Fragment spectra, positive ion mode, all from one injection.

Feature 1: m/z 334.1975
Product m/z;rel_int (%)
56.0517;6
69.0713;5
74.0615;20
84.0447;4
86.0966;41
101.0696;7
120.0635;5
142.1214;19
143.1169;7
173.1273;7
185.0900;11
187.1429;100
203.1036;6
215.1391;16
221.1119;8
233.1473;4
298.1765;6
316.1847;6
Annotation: The ion is C14H28N3O6+. This scan alone may not settle the call. Elutes at 108 s.

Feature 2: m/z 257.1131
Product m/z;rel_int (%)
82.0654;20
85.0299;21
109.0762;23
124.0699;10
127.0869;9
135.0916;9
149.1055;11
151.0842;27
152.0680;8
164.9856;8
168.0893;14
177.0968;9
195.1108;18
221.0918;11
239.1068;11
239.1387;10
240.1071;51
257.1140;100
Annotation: Neutral losses: 2 H2O to 221.0918. Low-mass fragments fit 135.0916 C8H11N2+, 109.0762 C6H9N2+, 82.0654 C5H8N+. Elutes at 109 s.

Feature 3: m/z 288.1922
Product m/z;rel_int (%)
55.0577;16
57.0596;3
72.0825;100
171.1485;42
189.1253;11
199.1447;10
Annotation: The ion is C13H26N3O4+. This scan alone may not settle the call. Some main peaks are unassigned, so the spectrum may be mixed. Elutes at 109 s.

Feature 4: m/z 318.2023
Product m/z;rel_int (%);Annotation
55.0575;8;
69.0719;10;
72.0818;53;C4H10N+
84.0434;4;C4H6NO+
86.0966;100;C5H12N+
102.0543;4;
130.0468;4;
143.1164;16;
148.0589;7;
170.0508;3;
171.0484;2;
185.1626;70;
188.0732;3;
201.1211;3;
213.1560;11;
219.1295;8;
300.1182;3;
300.1939;3;
Annotation: C14H28N3O5+; most likely C14H27N3O5 as [M+H]+. No structure assigned. This scan alone may not settle the call. Elutes at 109 s.

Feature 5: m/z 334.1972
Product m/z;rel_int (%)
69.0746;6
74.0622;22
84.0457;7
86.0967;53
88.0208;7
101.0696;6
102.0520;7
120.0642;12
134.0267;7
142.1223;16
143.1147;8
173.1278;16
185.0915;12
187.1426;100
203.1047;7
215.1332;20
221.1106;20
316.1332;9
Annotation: The ion is C14H28N3O6+. This scan alone may not settle the call. Elutes at 109 s.

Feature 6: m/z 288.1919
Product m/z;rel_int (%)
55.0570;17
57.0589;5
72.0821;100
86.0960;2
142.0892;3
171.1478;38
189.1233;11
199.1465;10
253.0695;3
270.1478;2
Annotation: The ion is C13H26N3O4+. This scan alone may not settle the call. Elutes at 110 s.

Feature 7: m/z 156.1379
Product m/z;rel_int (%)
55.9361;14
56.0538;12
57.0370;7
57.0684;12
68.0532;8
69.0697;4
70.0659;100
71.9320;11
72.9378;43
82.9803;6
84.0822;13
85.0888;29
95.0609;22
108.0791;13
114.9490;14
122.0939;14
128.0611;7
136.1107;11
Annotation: C9H18NO+; most likely C9H17NO as [M+H]+. No structure assigned. Elutes at 111 s.

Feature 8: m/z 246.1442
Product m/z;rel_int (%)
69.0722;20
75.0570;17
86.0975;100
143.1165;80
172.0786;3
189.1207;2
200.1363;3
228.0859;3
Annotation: Ion formula probably C10H20N3O4+. This scan alone may not settle the call. Elutes at 113 s.

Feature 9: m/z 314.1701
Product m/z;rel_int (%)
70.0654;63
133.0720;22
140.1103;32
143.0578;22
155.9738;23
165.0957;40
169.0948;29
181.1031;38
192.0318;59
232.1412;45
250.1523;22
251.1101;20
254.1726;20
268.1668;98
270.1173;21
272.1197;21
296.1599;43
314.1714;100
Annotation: Neutral losses: H2O to 296.1599, CH2O2 to 268.1668. Low-mass fragments fit 70.0654 C4H8N+. Often a marker: 70.0654 (proline immonium); isomers are possible. Elutes at 114 s.

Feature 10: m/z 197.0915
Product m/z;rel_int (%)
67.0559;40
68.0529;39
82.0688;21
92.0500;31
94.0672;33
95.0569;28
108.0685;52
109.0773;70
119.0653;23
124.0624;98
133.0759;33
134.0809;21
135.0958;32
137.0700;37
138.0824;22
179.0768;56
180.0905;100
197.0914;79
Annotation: C9H13N2O3+; most likely C9H12N2O3 as [M+H]+. No structure assigned. Elutes at 114 s.

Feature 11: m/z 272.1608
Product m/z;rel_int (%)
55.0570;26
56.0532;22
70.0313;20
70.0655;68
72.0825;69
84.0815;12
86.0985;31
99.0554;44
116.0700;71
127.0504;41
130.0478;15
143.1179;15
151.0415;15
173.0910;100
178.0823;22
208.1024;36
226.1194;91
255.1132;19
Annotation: Neutral losses: C2H6O to 226.1194, C5H7NO3 to 143.1179. Low-mass fragments fit 116.0700 C5H10NO2+, 99.0554 C4H7N2O+, 84.0815 C5H10N+, 70.0655 C4H8N+. Often a marker: 70.0655 (proline immonium); isomers are possible. Elutes at 114 s.

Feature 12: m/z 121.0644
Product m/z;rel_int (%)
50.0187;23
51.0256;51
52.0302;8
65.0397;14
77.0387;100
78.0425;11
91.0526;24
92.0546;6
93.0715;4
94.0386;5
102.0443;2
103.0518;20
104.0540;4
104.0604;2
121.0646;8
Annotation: The ion is C8H9O+. Possibly formed in the source. Elutes at 115 s.

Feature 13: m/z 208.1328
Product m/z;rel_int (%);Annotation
50.0191;5;
51.0270;18;
53.0424;5;
65.0416;8;
77.0404;100;
78.0472;3;
88.0774;3;
91.0557;79;
93.0712;40;C7H9+
94.0424;3;
102.0472;6;
103.0551;77;C8H7+
107.0499;5;C7H7O+
121.0653;82;C8H9O+
162.0936;2;
208.1345;7;C12H18NO2+ (precursor)
Annotation: Ion formula probably C12H18NO2+. This spectrum alone may not be enough to confirm it. Elutes at 115 s.

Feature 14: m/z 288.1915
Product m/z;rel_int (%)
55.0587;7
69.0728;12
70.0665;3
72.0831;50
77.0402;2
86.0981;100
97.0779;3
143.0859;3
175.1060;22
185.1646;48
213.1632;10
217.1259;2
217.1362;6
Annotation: The ion is C13H26N3O4+. This scan alone may not settle the call. Some main peaks are unassigned, so the spectrum may be mixed. Elutes at 115 s.

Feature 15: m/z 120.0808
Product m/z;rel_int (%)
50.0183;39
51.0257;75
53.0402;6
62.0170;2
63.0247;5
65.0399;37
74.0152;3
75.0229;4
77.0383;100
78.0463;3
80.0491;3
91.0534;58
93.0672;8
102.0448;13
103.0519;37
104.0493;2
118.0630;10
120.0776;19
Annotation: The ion is C8H10N+. This ion alone may not settle the call. Elutes at 116 s.

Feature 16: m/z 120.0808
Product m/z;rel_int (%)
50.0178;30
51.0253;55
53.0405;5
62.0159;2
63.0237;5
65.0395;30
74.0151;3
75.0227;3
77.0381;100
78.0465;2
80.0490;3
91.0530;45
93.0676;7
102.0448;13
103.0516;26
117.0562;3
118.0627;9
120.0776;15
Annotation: The ion is C8H10N+. This ion alone may not settle the call. Elutes at 117 s.

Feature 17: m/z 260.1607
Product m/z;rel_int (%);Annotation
69.0697;5;C5H9+
70.0649;4;
72.9335;4;
84.0442;10;C4H6NO+
85.0640;2;
86.0961;100;C5H12N+
120.0823;4;
130.0491;14;C5H8NO3+
132.0456;3;
139.0344;3;
142.0447;6;
143.1164;30;
157.1349;40;C8H17N2O+
167.0815;6;C8H11N2O2+
214.1110;7;
Annotation: C11H22N3O4+; most likely C11H21N3O4 as [M+H]+. No structure assigned. Class: Carboxylic acids and derivatives. Elutes at 117 s.
Possible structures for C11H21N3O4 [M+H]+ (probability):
Ala-Leu-Gly, CC(C)CC(NC(=O)C(C)N)C(=O)NCC(=O)O, p=17%
Gly-Ile-Ala, CCC(C)C(NC(=O)CN)C(=O)NC(C)C(=O)O, p=6%
leucyl-glutamine, CC(C)CC(N)C(=O)NC(CCC(N)=O)C(=O)O, p=4%
not listed, p=73%

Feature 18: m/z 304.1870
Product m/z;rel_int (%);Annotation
56.0518;6;
69.0691;7;C5H9+
74.0628;34;
84.0448;9;C4H6NO+
86.0971;100;C5H12N+
101.0742;7;
142.1202;25;
143.1181;10;C7H15N2O+
152.1052;7;
173.0880;9;
187.1440;98;C9H19N2O2+
191.1001;61;
201.0844;8;
201.1015;5;C12H13N2O+
215.0854;7;
215.1437;8;
286.1140;6;
286.1868;13;
Annotation: C13H26N3O5+; most likely C13H25N3O5 as [M+H]+. No structure assigned. Class: Polypeptides. This scan alone may not settle the call. Elutes at 117 s.

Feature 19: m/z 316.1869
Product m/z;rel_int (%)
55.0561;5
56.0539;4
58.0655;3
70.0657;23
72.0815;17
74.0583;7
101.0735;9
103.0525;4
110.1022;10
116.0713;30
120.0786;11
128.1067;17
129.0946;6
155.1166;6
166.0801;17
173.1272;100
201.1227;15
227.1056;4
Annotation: Ion formula probably C14H26N3O5+. This scan alone may not settle the call. Elutes at 118 s.

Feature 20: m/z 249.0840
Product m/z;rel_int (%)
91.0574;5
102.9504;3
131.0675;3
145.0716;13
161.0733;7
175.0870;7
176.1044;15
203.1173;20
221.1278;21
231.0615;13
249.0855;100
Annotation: The ion is C10H14N2NaO4+. This ion alone may not settle the call. Elutes at 118 s.

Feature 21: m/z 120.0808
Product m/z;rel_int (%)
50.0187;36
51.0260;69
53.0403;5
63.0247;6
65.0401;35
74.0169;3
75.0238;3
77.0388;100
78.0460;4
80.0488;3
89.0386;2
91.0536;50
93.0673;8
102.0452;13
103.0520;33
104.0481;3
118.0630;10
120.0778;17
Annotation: The ion is C8H10N+. This ion alone may not settle the call. Elutes at 119 s.

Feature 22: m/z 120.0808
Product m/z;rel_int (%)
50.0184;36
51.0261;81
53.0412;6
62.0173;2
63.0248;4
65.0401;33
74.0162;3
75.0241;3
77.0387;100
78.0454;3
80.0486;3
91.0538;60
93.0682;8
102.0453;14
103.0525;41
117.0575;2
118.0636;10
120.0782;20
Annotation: The ion is C8H10N+. This ion alone may not settle the call. Elutes at 120 s.

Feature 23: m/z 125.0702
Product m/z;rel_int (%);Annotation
50.0182;12;
51.0276;13;
54.0334;10;C3H4N+
66.0356;12;
68.0505;10;C4H6N+
69.0370;4;
79.0182;4;C5H3O+
79.0311;3;
80.0504;9;C5H6N+
81.0452;19;C4H5N2+
93.0449;21;C5H5N2+
94.0554;10;
95.0613;100;C5H7N2+
96.0693;42;
97.0852;3;
107.0594;18;C6H7N2+
108.0653;10;
125.0710;30;C6H9N2O+ (precursor)
Annotation: C6H9N2O+; most likely C6H8N2O as [M+H]+. No structure assigned. Elutes at 120 s.
Possible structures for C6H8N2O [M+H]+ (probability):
Cn1cnc(CC=O)c1, p=33%
not listed, p=67%

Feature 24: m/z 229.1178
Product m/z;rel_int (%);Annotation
70.0671;35;
82.0521;23;
95.0595;17;C5H7N2+
107.0616;20;C6H7N2+
121.0731;36;
122.0828;52;
123.0551;79;C6H7N2O+
123.0917;39;C7H11N2+
132.0653;28;C5H10NO3+
135.0902;27;
137.0715;32;C7H9N2O+
138.0804;67;
139.0859;67;C7H11N2O+
151.0856;100;
163.0847;24;
193.0935;40;
211.0612;18;
229.1159;17;
Annotation: C10H17N2O4+; most likely C10H16N2O4 as [M+H]+. No structure assigned. Class: Diazines. Elutes at 122 s.
Possible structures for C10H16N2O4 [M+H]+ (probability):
1-(5-ethylpyrazin-2-yl)butane-1,2,3,4-tetrol, CCc1cnc(C(O)C(O)C(O)CO)cn1, p=18%
1-(6-ethylpyrazin-2-yl)butane-1,2,3,4-tetrol, CCc1cncc(C(O)C(O)C(O)CO)n1, p=14%
1-(5,6-dimethylpyrazin-2-yl)butane-1,2,3,4-tetrol, Cc1ncc(C(O)C(O)C(O)CO)nc1C, p=4%
not listed, p=64%

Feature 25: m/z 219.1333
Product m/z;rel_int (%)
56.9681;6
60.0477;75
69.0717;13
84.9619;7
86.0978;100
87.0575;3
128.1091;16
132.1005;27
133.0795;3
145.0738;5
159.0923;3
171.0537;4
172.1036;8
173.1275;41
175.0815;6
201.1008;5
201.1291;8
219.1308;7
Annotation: The ion is C9H19N2O4+. This scan alone may not settle the call. Elutes at 123 s.

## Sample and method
Source given for the study: vinegar
Mass spectrometer: Agilent 5977B,  TripleTOF5600
Material: commercial vinegar
Project: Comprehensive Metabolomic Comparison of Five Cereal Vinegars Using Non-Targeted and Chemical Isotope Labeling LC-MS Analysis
Tags: GC-MS, LC-MS
Accession: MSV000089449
